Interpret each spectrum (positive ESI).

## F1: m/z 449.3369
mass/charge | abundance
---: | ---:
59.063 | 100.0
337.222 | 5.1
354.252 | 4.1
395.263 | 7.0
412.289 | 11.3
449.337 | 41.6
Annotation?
Tentative composition C31H45O2+. Possibly formed in the source. Some main peaks are unassigned, so the spectrum may be mixed. Retention 9.5 min.

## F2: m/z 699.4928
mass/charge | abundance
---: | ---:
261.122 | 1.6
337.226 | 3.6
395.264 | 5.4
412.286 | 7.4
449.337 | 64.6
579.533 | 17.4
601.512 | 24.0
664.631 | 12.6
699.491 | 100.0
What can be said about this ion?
Tentatively the lipid PA 34:0 (C37H73O8P, [M+Na]+). A better scan would help confirm this. Retention 9.5 min.
Peaks: 699.491: C37H73NaO8P+ (precursor); 579.533: C35H72NaO4+ (C2HO4P lost); 449.337: C24H50O5P+

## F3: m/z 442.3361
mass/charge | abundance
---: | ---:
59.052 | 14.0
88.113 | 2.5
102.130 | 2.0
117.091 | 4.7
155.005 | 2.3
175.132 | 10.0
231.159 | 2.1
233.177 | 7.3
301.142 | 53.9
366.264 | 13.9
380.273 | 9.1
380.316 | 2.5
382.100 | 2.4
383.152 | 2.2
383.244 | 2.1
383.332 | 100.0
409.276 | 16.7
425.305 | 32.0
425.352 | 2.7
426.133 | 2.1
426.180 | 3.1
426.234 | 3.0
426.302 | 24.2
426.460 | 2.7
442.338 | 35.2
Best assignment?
Tentative composition C21H48NO8+. A better scan would help confirm this. Some main peaks are unassigned, so the spectrum may be mixed. Retention 9.6 min.

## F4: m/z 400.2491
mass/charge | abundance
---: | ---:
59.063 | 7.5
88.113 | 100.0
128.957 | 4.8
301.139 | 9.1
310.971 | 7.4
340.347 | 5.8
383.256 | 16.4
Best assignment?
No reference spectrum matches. Formula candidates: C24H34NO4+ (35% of fragment height). Small ions: 88.113 C5H14N+. Retention 9.6 min.

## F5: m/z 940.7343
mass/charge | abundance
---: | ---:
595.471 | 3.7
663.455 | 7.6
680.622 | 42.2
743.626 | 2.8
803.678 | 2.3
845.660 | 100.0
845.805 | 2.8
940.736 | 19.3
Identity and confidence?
Tentative composition C61H98NO6+. Retention 9.7 min.
Peaks: 940.736: C61H98NO6+ (precursor); 680.622: C42H82NO5+

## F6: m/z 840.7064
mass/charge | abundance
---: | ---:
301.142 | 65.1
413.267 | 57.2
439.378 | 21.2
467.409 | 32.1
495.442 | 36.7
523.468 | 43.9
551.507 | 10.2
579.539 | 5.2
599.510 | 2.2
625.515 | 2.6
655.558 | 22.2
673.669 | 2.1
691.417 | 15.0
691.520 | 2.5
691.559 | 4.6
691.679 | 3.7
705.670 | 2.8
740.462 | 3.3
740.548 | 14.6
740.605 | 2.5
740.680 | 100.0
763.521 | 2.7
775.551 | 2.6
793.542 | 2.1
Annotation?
Tentative composition C53H94NO6+. Likely class: Glycerolipids. Retention 9.8 min.
Peaks: 740.680: C45H90NO6+ (C8H4 lost); 551.507: C35H67O4+; 495.442: C31H59O4+; 467.409: C29H55O4+; 439.378: C27H51O4+; 413.267: C26H37O4+; 301.142: C18H21O4+

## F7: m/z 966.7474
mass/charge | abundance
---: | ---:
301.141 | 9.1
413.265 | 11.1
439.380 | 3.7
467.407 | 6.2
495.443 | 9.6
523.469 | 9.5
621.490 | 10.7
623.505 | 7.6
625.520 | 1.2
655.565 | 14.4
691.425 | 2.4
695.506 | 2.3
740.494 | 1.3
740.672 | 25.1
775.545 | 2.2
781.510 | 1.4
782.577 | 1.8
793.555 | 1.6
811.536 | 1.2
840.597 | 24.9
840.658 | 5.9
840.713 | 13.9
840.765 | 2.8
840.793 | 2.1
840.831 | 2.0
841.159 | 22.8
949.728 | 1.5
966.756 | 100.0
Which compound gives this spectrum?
Tentative composition C63H100NO6+. Retention 9.8 min.
Peaks: 966.756: C63H100NO6+ (precursor); 949.728: C63H97O6+ (NH3 lost); 840.713: C53H94NO6+ (C10H6 lost); 840.658: C55H86NO5+ (C8H14O lost); 782.577: C51H76NO5+ (C12H24O lost); 740.494: C47H66NO6+; 695.506: C47H67O4+; 655.565: C43H75O4+; 625.520: C41H69O4+; 623.505: C41H67O4+; 621.490: C41H65O4+; 495.443: C31H59O4+; 467.407: C29H55O4+; 439.380: C27H51O4+

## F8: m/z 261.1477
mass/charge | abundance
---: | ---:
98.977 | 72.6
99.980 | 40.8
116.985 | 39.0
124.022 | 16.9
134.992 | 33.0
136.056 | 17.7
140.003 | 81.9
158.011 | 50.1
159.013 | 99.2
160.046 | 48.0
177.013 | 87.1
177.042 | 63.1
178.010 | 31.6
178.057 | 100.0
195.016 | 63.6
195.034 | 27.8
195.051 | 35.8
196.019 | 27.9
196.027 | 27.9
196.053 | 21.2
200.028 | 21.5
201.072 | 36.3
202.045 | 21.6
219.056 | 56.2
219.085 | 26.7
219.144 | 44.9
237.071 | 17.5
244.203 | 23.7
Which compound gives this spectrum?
Tentative composition C16H21O3+. This ion alone may not settle the call. Some main peaks are unassigned, so the spectrum may be mixed. Retention 9.8 min.

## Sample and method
Sample origin: Mus musculus
Time: 1 year old
Material: retinal tissue
Genotype: ABCA1/ABCG1 double knockout, RPE specific (Tyrosinase Cre)
Sex: male
Method: QTOF positive mode
Project: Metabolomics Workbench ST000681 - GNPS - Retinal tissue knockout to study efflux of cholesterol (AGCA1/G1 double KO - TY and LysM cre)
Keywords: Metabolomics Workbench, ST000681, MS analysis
